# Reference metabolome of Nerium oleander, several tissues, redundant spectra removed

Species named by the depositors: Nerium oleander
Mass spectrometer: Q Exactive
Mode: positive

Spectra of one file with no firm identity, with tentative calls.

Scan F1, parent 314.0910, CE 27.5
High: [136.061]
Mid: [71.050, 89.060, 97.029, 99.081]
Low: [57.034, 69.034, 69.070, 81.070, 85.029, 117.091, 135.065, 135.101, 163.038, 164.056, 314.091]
[M+H]+ of C11H15N5O4S; best candidate, uncertain: 5'-Deoxy-5'-(methylsulfinyl)adenosine, C[S+]([O-])CC1OC(n2cnc3c(N)ncnc32)C(O)C1O. Confidence 0.52.
Fragment ions: 57.034 = C3H5O+; 69.034 = C4H5O+; 69.070 = C5H9+; 71.050 = C4H7O+; 81.070 = C6H9+; 85.029 = C4H5O2+; 89.060 = C4H9O2+; 97.029 = C5H5O2+; 99.081 = C6H11O+; 117.091 = C6H13O2+; 135.065 = C5H11O4+; 136.061 = C5H6N5+; 164.056 = C6H6N5O+; 314.091 = C11H16N5O4S+ precursor
Ranked candidates for C11H15N5O4S [M+H]+: 5'-Deoxy-5'-(methylsulfinyl)adenosine, C[S+]([O-])CC1OC(n2cnc3c(N)ncnc32)C(O)C1O (0.52); other (0.48)

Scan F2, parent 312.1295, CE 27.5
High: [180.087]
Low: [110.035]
Likely N2,N2-Dimethylguanosine, CN(C)c1nc2c(ncn2C2OC(CO)C(O)C2O)c(=O)[nH]1 (C12H17N5O5, [M+H]+). Confidence 0.86.
Fragment ions: 110.035 = C4H4N3O+; 180.087 = C7H10N5O+
Ranked candidates for C12H17N5O5 [M+H]+: N2,N2-Dimethylguanosine, CN(C)c1nc2c(ncn2C2OC(CO)C(O)C2O)c(=O)[nH]1 (0.86); other (0.14)

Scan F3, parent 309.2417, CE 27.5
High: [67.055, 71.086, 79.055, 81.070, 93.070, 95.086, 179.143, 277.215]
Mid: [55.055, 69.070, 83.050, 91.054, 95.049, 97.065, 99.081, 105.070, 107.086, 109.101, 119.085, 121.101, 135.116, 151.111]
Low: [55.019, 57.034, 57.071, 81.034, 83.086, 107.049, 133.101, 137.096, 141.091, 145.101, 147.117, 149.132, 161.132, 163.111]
A weak lead: FA 18:3;O methyl ester, C19H32O3, [M+H]+. Confidence 0.64.
Fragment ions: 55.019 = C3H3O+; 55.055 = C4H7+; 57.034 = C3H5O+; 57.071 = C4H9+; 67.055 = C5H7+; 69.070 = C5H9+; 71.086 = C5H11+; 79.055 = C6H7+; 81.034 = C5H5O+; 81.070 = C6H9+; 83.050 = C5H7O+; 83.086 = C6H11+; 91.054 = C7H7+; 93.070 = C7H9+; 95.049 = C6H7O+; 95.086 = C7H11+; 97.065 = C6H9O+; 99.081 = C6H11O+; 105.070 = C8H9+; 107.049 = C7H7O+; 107.086 = C8H11+; 109.101 = C8H13+; 119.085 = C9H11+; 121.101 = C9H13+; 133.101 = C10H13+; 135.116 = C10H15+; 137.096 = C9H13O+; 141.091 = C8H13O2+; 145.101 = C11H13+; 147.117 = C11H15+; 149.132 = C11H17+; 151.111 = C10H15O+; 161.132 = C12H17+; 163.111 = C11H15O+; 179.143 = C12H19O+; 277.215 = C18H29O2+ (CH4O lost)

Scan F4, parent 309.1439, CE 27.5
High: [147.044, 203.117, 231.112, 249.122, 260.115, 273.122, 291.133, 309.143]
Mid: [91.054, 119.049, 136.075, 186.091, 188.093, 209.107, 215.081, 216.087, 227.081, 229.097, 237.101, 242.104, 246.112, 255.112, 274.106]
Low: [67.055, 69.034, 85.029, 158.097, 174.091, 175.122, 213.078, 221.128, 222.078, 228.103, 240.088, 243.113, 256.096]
Ion C15H21N2O5+, likely [M+H]+ of C15H20N2O5; structure open. Confidence 0.85.
Fragment ions: 67.055 = C5H7+; 69.034 = C4H5O+; 85.029 = C4H5O2+; 91.054 = C7H7+; 119.049 = C8H7O+; 136.075 = C8H10NO+; 147.044 = C9H7O2+; 158.097 = C11H12N+; 174.091 = C11H12NO+; 175.122 = C11H15N2+; 186.091 = C12H12NO+; 188.093 = C11H12N2O+•; 203.117 = C12H15N2O+; 209.107 = C14H13N2+; 213.078 = C13H11NO2+•; 215.081 = C12H11N2O2+ (C3H10O3 lost); 216.087 = C9H14NO5+ (C6H7N lost); 221.128 = C12H17N2O2+ (C3H4O3 lost); 222.078 = C14H10N2O+•; 227.081 = C13H11N2O2+ (C2H10O3 lost); 229.097 = C13H13N2O2+ (C2H8O3 lost); 231.112 = C13H15N2O2+ (C2H6O3 lost); 237.101 = C15H13N2O+ (H8O4 lost); 240.088 = C14H12N2O2+•; 242.104 = C14H14N2O2+•; 243.113 = C14H15N2O2+ (CH6O3 lost); 246.112 = C14H16NO3+ (CH5NO2 lost); 249.122 = C13H17N2O3+ (C2H4O2 lost); 255.112 = C15H15N2O2+ (3 H2O lost); 256.096 = C15H14NO3+ (2 H2O + NH3 lost); 260.115 = C14H16N2O3+•; 273.122 = C15H17N2O3+ (2 H2O lost); 309.143 = C15H21N2O5+ precursor

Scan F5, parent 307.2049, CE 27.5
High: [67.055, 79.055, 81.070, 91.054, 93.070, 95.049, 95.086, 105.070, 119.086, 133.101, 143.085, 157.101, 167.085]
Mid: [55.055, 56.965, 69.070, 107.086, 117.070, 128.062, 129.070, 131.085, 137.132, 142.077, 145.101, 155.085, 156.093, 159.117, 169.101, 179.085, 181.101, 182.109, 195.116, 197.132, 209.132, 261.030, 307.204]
Ion formula probably C22H27O+. Confidence 0.78.
Fragment ions: 55.055 = C4H7+; 67.055 = C5H7+; 69.070 = C5H9+; 79.055 = C6H7+; 81.070 = C6H9+; 91.054 = C7H7+; 93.070 = C7H9+; 95.049 = C6H7O+; 95.086 = C7H11+; 105.070 = C8H9+; 107.086 = C8H11+; 117.070 = C9H9+; 119.086 = C9H11+; 128.062 = C10H8+•; 129.070 = C10H9+; 131.085 = C10H11+; 133.101 = C10H13+; 137.132 = C10H17+; 142.077 = C11H10+•; 143.085 = C11H11+; 145.101 = C11H13+; 155.085 = C12H11+; 156.093 = C12H12+•; 157.101 = C12H13+; 159.117 = C12H15+; 167.085 = C13H11+; 169.101 = C13H13+; 179.085 = C14H11+; 181.101 = C14H13+; 182.109 = C14H14+•; 195.116 = C15H15+; 197.132 = C15H17+; 209.132 = C16H17+ (C6H10O lost); 307.204 = C22H27O+ precursor

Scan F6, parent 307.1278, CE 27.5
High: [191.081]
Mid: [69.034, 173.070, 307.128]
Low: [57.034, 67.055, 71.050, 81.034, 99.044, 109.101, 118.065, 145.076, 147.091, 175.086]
Ion formula probably C15H19N2O5+. Confidence 0.83.
Fragment ions: 57.034 = C3H5O+; 67.055 = C5H7+; 69.034 = C4H5O+; 71.050 = C4H7O+; 81.034 = C5H5O+; 99.044 = C5H7O2+; 109.101 = C8H13+; 118.065 = C8H8N+; 145.076 = C9H9N2+; 147.091 = C9H11N2+; 173.070 = C10H9N2O+; 175.086 = C10H11N2O+; 191.081 = C10H11N2O2+; 307.128 = C15H19N2O5+ precursor
Ranked candidates for C15H20N2O6 [M+H-H2O]+: Quinoxalinedione + 2Methyl +, Cc1cc2[nH]c(=O)c(=O)n(CC(O)C(O)C(O)CO)c2cc1C (0.22); other (0.78)

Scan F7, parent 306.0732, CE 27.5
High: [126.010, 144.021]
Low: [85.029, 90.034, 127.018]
Tentatively OCC1OC(OCc2ccc(Cl)nc2)C(O)C(O)C1O or a related isomer (C12H16ClNO6, [M+H]+). Confidence 0.51.
Fragment ions: 85.029 = C4H5O2+; 90.034 = C6H4N+; 126.010 = C6H5ClN+; 144.021 = C6H7ClNO+
Ranked candidates for C12H16ClNO6 [M+H]+: OCC1OC(OCc2ccc(Cl)nc2)C(O)C(O)C1O (0.39); other (0.61)

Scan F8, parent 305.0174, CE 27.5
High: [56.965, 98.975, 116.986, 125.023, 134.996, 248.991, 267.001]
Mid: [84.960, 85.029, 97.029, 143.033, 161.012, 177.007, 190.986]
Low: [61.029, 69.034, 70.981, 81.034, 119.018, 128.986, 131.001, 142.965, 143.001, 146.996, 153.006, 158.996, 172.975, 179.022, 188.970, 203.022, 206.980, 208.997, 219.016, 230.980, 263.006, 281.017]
Reads as calcium adduct ion (CaC9H13O9+). Confidence 0.79.

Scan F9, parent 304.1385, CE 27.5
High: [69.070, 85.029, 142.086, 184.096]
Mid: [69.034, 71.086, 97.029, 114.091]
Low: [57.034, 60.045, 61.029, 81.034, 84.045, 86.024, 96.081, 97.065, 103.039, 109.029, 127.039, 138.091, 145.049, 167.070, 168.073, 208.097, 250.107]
Ion C13H22NO7+, likely [M+H]+ of C13H21NO7; structure open. Confidence 0.81.
Fragment ions: 57.034 = C3H5O+; 60.045 = C2H6NO+; 61.029 = C2H5O2+; 69.034 = C4H5O+; 69.070 = C5H9+; 71.086 = C5H11+; 81.034 = C5H5O+; 84.045 = C4H6NO+; 85.029 = C4H5O2+; 86.024 = C3H4NO2+; 96.081 = C6H10N+; 97.029 = C5H5O2+; 97.065 = C6H9O+; 103.039 = C4H7O3+; 109.029 = C6H5O2+; 114.091 = C6H12NO+; 127.039 = C6H7O3+; 138.091 = C8H12NO+; 142.086 = C7H12NO2+; 145.049 = C6H9O4+; 167.070 = C9H11O3+; 184.096 = C9H14NO3+; 208.097 = C11H14NO3+ (C2H8O4 lost); 250.107 = C13H16NO4+ (3 H2O lost)

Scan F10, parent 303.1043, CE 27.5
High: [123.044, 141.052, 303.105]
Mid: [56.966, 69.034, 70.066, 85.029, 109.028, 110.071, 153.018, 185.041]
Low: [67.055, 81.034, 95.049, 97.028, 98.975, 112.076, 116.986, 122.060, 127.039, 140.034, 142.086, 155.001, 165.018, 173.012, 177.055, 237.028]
Losses from the precursor: C6H10O5 to 141.052. Fragments with one fitting formula: 142.086 C7H12NO2+, 140.034 C6H6NO3+, 127.039 C6H7O3+, 123.044 C7H7O2+, 122.060 C7H8NO+, 109.028 C6H5O2+, 97.028 C5H5O2+, 85.029 C4H5O2+.

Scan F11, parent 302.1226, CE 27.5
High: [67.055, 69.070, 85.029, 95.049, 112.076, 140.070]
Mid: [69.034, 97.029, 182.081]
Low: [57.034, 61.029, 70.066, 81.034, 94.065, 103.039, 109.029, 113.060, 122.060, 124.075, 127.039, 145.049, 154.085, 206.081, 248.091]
Ion C13H20NO7+, likely [M+H]+ of C13H19NO7; structure open. Confidence 0.86.
Fragment ions: 57.034 = C3H5O+; 61.029 = C2H5O2+; 67.055 = C5H7+; 69.034 = C4H5O+; 69.070 = C5H9+; 70.066 = C4H8N+; 81.034 = C5H5O+; 85.029 = C4H5O2+; 94.065 = C6H8N+; 95.049 = C6H7O+; 97.029 = C5H5O2+; 103.039 = C4H7O3+; 109.029 = C6H5O2+; 112.076 = C6H10NO+; 113.060 = C6H9O2+; 122.060 = C7H8NO+; 124.075 = C7H10NO+; 127.039 = C6H7O3+; 140.070 = C7H10NO2+; 145.049 = C6H9O4+; 154.085 = C8H12NO2+; 182.081 = C9H12NO3+; 206.081 = C11H12NO3+ (C2H8O4 lost); 248.091 = C13H14NO4+ (3 H2O lost)
Ranked candidates for C13H19NO7 [M+H]+: CCC1=C(C)C(=O)N(C2OC(CO)C(O)C(O)C2O)C1=O (0.39); other (0.61)

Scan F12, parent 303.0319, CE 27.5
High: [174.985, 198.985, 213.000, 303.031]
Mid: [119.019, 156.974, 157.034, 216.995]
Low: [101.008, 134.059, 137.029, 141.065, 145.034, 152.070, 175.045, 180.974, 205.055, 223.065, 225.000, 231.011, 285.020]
Losses from the precursor: H3PO4 to 205.055, C6H10O4 to 156.974. Formula candidates: C9H12NaO10+ 0.37.

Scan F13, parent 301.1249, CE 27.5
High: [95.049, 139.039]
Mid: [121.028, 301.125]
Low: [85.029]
Formula candidates: C12H22NaO7+ 0.57. The first would be C12H22O7 as [M+Na]+. Under C12H22NaO7+: assigned ions: 139.039 C7H7O3+, 121.028 C7H5O2+, 95.049 C6H7O+, 85.029 C4H5O2+.

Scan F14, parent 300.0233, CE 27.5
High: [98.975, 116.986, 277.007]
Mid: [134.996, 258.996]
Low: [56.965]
Reads as calcium adduct ion (CaC6H14NO10+). Confidence 0.62.

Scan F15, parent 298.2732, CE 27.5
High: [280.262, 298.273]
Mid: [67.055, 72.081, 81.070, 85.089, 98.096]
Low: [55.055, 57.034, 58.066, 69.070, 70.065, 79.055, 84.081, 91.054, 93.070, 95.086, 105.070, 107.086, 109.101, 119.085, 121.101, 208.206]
Ion C18H36NO2+, likely [M+H]+ of C18H35NO2; structure open. Confidence 0.84.
Fragment ions: 55.055 = C4H7+; 57.034 = C3H5O+; 58.066 = C3H8N+; 67.055 = C5H7+; 69.070 = C5H9+; 70.065 = C4H8N+; 72.081 = C4H10N+; 79.055 = C6H7+; 81.070 = C6H9+; 84.081 = C5H10N+; 91.054 = C7H7+; 93.070 = C7H9+; 95.086 = C7H11+; 98.096 = C6H12N+; 105.070 = C8H9+; 107.086 = C8H11+; 109.101 = C8H13+; 119.085 = C9H11+; 121.101 = C9H13+; 208.206 = C14H26N+ (C4H10O2 lost); 280.262 = C18H34NO+ (H2O lost); 298.273 = C18H36NO2+ precursor
